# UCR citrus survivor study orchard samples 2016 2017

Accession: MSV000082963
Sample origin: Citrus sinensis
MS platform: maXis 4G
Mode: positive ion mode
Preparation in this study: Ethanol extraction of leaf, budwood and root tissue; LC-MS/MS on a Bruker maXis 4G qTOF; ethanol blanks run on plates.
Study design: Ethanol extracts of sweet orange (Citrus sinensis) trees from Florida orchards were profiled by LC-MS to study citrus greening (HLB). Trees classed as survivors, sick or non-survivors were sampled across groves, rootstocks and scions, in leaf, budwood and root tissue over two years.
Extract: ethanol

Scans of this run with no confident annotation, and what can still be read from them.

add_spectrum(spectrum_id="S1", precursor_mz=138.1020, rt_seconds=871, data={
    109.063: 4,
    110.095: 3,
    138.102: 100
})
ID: Ion C7H12N3+, likely [M+H]+ of C7H11N3; structure open. A better scan would help confirm this.

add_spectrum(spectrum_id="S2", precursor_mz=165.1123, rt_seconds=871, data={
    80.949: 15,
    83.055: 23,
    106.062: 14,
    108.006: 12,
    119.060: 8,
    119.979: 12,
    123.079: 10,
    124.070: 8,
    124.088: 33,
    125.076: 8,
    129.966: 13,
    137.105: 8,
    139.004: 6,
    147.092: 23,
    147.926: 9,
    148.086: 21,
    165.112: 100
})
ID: Best ion formula, uncertain: C8H13N4+. A better scan would help confirm this.

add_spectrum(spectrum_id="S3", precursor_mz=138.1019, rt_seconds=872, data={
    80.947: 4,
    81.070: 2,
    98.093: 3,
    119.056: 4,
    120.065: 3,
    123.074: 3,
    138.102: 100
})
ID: Best ion formula, uncertain: C7H12N3+. A better scan would help confirm this.

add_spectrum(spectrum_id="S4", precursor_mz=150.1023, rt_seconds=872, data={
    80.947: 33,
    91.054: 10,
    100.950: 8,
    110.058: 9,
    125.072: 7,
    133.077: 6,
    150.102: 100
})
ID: Ion C8H12N3+, likely [M+H]+ of C8H11N3; structure open.

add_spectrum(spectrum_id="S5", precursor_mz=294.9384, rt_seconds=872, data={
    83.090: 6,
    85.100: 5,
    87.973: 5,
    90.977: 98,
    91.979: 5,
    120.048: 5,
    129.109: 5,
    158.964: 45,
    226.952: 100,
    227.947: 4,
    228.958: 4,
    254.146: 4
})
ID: Likely inorganic or metal-containing ion.

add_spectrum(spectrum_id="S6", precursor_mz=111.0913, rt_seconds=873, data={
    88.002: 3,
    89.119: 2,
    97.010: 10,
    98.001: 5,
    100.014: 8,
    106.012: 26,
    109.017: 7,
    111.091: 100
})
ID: Best ion formula, uncertain: C6H11N2+. A better scan would help confirm this.

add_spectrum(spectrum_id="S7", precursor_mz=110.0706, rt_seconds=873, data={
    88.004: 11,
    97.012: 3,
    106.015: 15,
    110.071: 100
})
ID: Ion C5H8N3+, likely [M+H]+ of C5H7N3; structure open.

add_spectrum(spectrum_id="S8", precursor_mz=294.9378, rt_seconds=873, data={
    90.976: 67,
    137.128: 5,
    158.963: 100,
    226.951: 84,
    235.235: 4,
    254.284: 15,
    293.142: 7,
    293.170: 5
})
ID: Probably not a sample metabolite as such: salt cluster ion, C4O4F6Na3+.

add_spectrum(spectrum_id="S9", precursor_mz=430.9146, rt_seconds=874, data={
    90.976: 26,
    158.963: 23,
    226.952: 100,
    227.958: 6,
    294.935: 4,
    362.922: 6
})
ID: Likely inorganic or metal-containing ion.

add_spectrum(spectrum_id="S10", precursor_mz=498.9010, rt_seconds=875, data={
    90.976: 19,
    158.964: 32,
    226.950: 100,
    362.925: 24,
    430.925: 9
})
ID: Likely inorganic or metal-containing ion.

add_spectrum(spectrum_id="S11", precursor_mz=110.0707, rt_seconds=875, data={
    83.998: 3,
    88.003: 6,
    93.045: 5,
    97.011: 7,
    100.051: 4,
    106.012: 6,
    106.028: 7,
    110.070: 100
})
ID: Best ion formula, uncertain: C5H8N3+.

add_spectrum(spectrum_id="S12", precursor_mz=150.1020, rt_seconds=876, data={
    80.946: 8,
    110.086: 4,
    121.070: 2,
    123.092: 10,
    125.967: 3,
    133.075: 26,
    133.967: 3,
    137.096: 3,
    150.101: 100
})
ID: Ion C8H12N3+, likely [M+H]+ of C8H11N3; structure open.
Possible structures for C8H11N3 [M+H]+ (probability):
- 2-methanimidoyl-5-methylbenzene-1,3-diamine, Cc1cc(N)c(C=N)c(N)c1: 0.20
- 1,2,3,4-tetrahydro-2,6-naphthyridin-3-amine, NC1Cc2cnccc2CN1: 0.08
- 1,2,3,4-tetrahydroquinazolin-2-amine, NC1NCc2ccccc2N1: 0.06
- 1-(5-ethylpyrazin-2-yl)ethenamine, C=C(N)c1cnc(CC)cn1: 0.05
- other: 0.61
Fragment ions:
- 150.101 precursor
- 133.075 C8H9N2+
- 123.092 C7H11N2+

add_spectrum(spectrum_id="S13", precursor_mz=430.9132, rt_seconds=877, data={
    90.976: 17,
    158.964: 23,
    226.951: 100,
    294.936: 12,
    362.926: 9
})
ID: Likely inorganic or metal-containing ion.

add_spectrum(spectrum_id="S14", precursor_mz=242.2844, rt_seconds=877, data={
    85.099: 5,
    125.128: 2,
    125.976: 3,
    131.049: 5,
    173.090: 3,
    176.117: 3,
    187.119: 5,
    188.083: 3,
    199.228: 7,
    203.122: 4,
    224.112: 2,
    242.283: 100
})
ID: Ion formula C16H36N+; adduct and structure open.

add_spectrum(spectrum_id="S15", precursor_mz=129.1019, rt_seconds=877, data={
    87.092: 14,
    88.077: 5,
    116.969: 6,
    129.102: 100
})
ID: Ion formula C6H13N2O+; adduct and structure open. A better scan would help confirm this.
Fragment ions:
- 129.102 precursor
- 87.092 C4H11N2+

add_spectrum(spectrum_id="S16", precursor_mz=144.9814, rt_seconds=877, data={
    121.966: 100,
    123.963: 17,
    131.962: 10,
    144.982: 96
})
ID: Likely inorganic or metal-containing ion.
